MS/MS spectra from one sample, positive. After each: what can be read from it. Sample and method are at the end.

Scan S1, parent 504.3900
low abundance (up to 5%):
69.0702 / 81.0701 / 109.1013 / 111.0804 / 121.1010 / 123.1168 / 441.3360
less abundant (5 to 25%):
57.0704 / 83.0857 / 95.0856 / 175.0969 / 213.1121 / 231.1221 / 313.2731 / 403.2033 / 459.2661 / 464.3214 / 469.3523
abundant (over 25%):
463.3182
Ion formula C27H54NO7+; adduct and structure open. Some main peaks are unassigned, so the spectrum may be mixed. tR 5.8 min.

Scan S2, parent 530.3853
abundant (over 25%):
57.0704 [C4H9+] / 67.0546 [C5H7+] / 69.0702 [C5H9+] / 71.0859 [C5H11+] / 81.0700 [C6H9+] / 83.0857 [C6H11+] / 93.0701 [C7H9+] / 95.0856 [C7H11+] / 97.1012 [C7H13+] / 107.0855 [C8H11+] / 109.1011 [C8H13+] / 111.0806 [C7H11O+] / 119.0856 [C9H11+] / 121.1012 / 125.0962 [C8H13O+] / 135.1167 [C10H15+] / 137.0963 [C9H13O+] / 165.0909 [C10H13O2+] / 191.1796 [C14H23+] / 213.1119 [C11H17O4+] / 239.1283 [C13H19O4+] / 495.3663
Best ion formula, uncertain: C30H53NNaO5+. Another ion of the same compound would help confirm this. tR 5.8 min.

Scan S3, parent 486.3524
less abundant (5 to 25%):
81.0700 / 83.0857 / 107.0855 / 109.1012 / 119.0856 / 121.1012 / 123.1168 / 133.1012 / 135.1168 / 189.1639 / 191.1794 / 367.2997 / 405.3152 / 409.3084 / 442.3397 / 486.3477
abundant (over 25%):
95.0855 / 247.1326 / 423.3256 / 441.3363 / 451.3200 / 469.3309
By mass alone: 135.1168 C10H15+, 133.1012 C10H13+, 123.1168 C9H15+, 119.0856 C9H11+, 109.1012 C8H13+, 107.0855 C8H11+, 95.0855 C7H11+, 83.0857 C6H11+, 81.0700 C6H9+. No confident formula. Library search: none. tR 5.8 min.

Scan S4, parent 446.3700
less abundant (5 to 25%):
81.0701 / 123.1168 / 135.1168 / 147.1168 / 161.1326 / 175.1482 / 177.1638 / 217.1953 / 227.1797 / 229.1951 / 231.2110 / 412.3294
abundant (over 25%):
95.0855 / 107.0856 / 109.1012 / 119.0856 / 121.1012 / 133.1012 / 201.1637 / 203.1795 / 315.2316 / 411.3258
By mass alone: 161.1326 C12H17+, 147.1168 C11H15+, 135.1168 C10H15+, 133.1012 C10H13+, 123.1168 C9H15+, 119.0856 C9H11+, 109.1012 C8H13+, 107.0856 C8H11+, 95.0855 C7H11+, 81.0701 C6H9+. No confident formula. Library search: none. tR 5.8 min.

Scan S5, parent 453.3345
low abundance (up to 5%):
71.0858 [C5H11+] / 83.0857 [C6H11+] / 85.1013 [C6H13+] / 97.1012 [C7H13+] / 123.1167 [C9H15+] / 133.1012 [C10H13+] / 135.1167 [C10H15+] / 297.1849 [C20H25O2+]
less abundant (5 to 25%):
57.0704 [C4H9+] / 69.0702 [C5H9+] / 81.0700 [C6H9+] / 95.0855 [C7H11+] / 107.0855 [C8H11+] / 109.1012 [C8H13+] / 121.1012 / 399.3254 [C27H43O2+] / 400.3292 / 407.3317 [C29H43O+] / 417.3338 / 435.3296 / 436.3509
abundant (over 25%):
453.3362 [C30H45O3+ precursor]
Best ion formula, uncertain: C30H45O3+. tR 5.8 min.

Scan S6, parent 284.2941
low abundance (up to 5%):
55.0547 [C4H7+] / 67.0546 / 69.0703 [C5H9+] / 81.0700 [C6H9+] / 83.0856 [C6H11+] / 85.1012 [C6H13+] / 89.0597 / 93.0697 [C7H9+] / 95.0854 [C7H11+] / 97.1010 [C7H13+] / 109.1012 [C8H13+] / 111.1168 [C8H15+] / 116.1072 [C6H14NO+] / 121.1012 / 135.1166 [C10H15+] / 149.1323 / 156.0114
less abundant (5 to 25%):
57.0704 [C4H9+] / 71.0859 [C5H11+] / 242.2842 [C16H36N+] / 243.2878
abundant (over 25%):
284.2943 [C18H38NO+ precursor]
Tentatively N-hexadecylacetamide, CCCCCCCCCCCCCCCCNC(C)=O or a related isomer (C18H37NO, [M+H]+). tR 5.8 min.
Possible structures for C18H37NO [M+H]+ (probability): N-hexadecylacetamide, CCCCCCCCCCCCCCCCNC(C)=O, p=0.59; other, p=0.41

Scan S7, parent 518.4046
less abundant (5 to 25%):
55.0548 [C4H7+] / 57.0704 [C4H9+] / 67.0546 [C5H7+] / 69.0702 [C5H9+] / 71.0858 [C5H11+] / 81.0700 [C6H9+] / 83.0856 [C6H11+] / 85.1012 [C6H13+] / 95.0855 [C7H11+] / 107.0855 [C8H11+] / 109.1011 [C8H13+] / 171.1015 [C9H15O3+] / 307.1086 / 363.1720 / 484.3708
abundant (over 25%):
97.1012 [C7H13+] / 125.0960 [C8H13O+] / 189.1121 [C9H17O4+] / 227.1279 [C12H19O4+] / 245.1382 [C12H21O5+] / 313.2728 [C19H37O3+] / 483.3677 [C28H51O6+]
Best ion formula, uncertain: C28H56NO7+. tR 5.8 min.

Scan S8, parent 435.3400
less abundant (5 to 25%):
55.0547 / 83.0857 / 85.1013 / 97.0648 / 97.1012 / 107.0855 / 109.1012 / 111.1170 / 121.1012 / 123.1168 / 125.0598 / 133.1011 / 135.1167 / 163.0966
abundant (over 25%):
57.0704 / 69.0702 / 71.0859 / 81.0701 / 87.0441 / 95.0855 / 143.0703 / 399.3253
By mass alone: 135.1167 C10H15+, 133.1011 C10H13+, 123.1168 C9H15+, 111.1170 C8H15+, 109.1012 C8H13+, 107.0855 C8H11+, 97.1012 C7H13+, 95.0855 C7H11+, 87.0441 C4H7O2+, 85.1013 C6H13+, 83.0857 C6H11+, 81.0701 C6H9+, 71.0859 C5H11+, 69.0702 C5H9+, 57.0704 C4H9+, 55.0547 C4H7+. No confident formula. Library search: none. tR 5.8 min.

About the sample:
Species: Homo sapiens
Mass spectrometer: Q Exactive
This injection: method: C18 positive ESI, Q Exactive
Title: Amerindians UrbanizationGradient
